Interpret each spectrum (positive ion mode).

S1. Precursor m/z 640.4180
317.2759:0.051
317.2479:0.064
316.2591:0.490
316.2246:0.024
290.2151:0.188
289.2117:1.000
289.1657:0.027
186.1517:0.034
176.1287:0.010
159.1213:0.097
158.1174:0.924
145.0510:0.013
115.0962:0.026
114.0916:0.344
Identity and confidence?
Tentative formulas, best first: C36H59NNaO7+, score 0.11. Elutes at 0.4 min.

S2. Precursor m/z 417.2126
345.1589:0.215 C16H25O8+ (loss of C4H8O)
259.0670:0.053
247.0521:0.096
218.1106:0.075
217.1105:0.502
173.0833:0.919
156.0752:0.096
155.0701:1.000
129.0558:0.200 C6H9O3+
114.0927:0.107
111.0456:0.339 C6H7O2+
101.0609:0.086 C5H9O2+
Best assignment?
Ion C20H33O9+, likely [M+H]+ of C20H32O9; structure open. Confidence 0.72. Elutes at 1.2 min.
Structure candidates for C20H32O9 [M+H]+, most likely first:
O=C1CCCCC(=O)OCCOCCOC(=O)CCCCC(=O)OCCCCO1 (in silico), p=12%
CC1CCOC(=O)CCCCC(=O)OCCOCCOC(=O)CCCCC(=O)O1 (in silico), p=3%
other, p=85%

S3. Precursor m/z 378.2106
365.1703:0.078
364.1668:0.017
363.1647:0.076
346.1558:0.019
345.1537:0.081
335.2063:0.029
273.0637:0.015
262.1364:0.020
261.1330:0.125 C12H21O6+
259.1065:0.017
248.1393:0.021
235.1173:0.036
218.1102:0.089
217.1068:0.690 C10H17O5+
199.0964:0.034
174.0841:0.107
173.0807:1.000
156.0734:0.036
155.0701:0.415
147.1013:0.030
129.0908:0.024
129.0546:0.069 C6H9O3+
111.0443:0.192 C6H7O2+
103.0757:0.075 C5H11O2+
101.0601:0.051 C5H9O2+
89.0602:0.031
87.0446:0.045 C4H7O2+
83.0496:0.030
Which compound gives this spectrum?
Ion formula probably C17H32NO8+. Confidence 0.80. Elutes at 3.1 min.

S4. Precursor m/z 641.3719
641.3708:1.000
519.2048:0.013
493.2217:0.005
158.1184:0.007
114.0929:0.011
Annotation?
Composition C28H58NaO14+; not identified further. This ion alone may not settle the call. Elutes at 3.3 min.

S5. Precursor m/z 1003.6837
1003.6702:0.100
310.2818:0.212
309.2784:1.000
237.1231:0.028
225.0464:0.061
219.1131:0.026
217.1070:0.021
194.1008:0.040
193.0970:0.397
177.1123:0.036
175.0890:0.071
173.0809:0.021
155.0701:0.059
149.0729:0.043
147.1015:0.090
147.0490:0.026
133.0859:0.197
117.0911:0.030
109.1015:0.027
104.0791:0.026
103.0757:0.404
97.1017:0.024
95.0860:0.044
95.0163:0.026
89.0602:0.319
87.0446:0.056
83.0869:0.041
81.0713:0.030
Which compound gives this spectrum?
By mass alone: 89.0602 C4H9O2+, 87.0446 C4H7O2+. Commonly read as 89.0602 (polyethylene glycol unit), though other structures fit. Elutes at 8.3 min.

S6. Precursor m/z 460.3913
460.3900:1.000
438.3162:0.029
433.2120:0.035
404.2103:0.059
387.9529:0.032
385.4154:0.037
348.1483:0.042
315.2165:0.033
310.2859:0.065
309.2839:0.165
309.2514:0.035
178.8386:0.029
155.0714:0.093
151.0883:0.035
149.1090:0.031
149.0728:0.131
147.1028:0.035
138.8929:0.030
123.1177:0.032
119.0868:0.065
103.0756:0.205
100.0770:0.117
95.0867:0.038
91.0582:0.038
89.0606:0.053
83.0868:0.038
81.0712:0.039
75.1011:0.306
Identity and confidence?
By mass alone: 123.1177 C9H15+, 95.0867 C7H11+, 89.0606 C4H9O2+, 83.0868 C6H11+, 81.0712 C6H9+. Commonly read as 89.0606 (polyethylene glycol unit), though other structures fit. Elutes at 8.5 min.

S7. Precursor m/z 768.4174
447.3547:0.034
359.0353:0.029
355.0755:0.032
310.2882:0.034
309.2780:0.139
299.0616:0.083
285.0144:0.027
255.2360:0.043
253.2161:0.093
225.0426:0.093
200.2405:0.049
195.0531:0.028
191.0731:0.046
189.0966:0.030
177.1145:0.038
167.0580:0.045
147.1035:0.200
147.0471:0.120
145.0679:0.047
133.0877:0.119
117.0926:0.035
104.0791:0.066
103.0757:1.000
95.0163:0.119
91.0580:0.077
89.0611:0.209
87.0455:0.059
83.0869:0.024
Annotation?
By mass alone: 89.0611 C4H9O2+, 87.0455 C4H7O2+. Commonly read as 89.0611 (polyethylene glycol unit), though other structures fit. Elutes at 10.2 min.

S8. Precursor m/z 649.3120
649.3074:0.215 precursor
371.2277:0.035
267.0888:0.029
223.2358:0.032
217.1067:0.213 C10H17O5+
173.0804:0.241
156.0753:0.117
155.0701:1.000
129.0551:0.043 C6H9O3+
127.0761:0.035
111.0454:0.128 C6H7O2+
83.9166:0.026
83.0502:0.053 C5H7O+
Identity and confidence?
Ion formula probably C30H49O15+. Confidence 0.66. Elutes at 12.0 min.
Structure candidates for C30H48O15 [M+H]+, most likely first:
O=C1CCCCC(=O)OCCOCCOC(=O)CCCCC(=O)OCCOCCOC(=O)CCCCC(=O)OCCOCCO1 (in silico), p=22%
other, p=78%

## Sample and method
Source: Homo sapiens
MS platform: Q Exactive
Preparation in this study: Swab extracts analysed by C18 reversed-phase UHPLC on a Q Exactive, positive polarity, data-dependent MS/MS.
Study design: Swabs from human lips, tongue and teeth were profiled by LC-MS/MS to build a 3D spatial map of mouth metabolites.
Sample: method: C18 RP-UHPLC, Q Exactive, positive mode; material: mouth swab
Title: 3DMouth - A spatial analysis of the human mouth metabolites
